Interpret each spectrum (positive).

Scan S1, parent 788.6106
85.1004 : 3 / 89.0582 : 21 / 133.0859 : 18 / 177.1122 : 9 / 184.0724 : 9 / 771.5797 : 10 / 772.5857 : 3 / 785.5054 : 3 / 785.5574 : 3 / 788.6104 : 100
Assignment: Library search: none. No confident formula. By mass alone: 133.0859 C6H13O3+, 85.1004 C6H13+. Elutes at 457 s.

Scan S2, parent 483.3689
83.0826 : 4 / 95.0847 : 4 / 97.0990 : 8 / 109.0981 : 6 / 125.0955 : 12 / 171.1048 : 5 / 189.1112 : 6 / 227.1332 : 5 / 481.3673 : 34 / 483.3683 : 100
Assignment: Tentative composition C28H51O6+. A better scan would help confirm this. Elutes at 457 s.

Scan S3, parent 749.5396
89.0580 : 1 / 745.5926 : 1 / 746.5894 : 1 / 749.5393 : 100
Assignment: Tentative composition C38H78NaO12+. Another ion of the same compound would help confirm this. Elutes at 458 s.
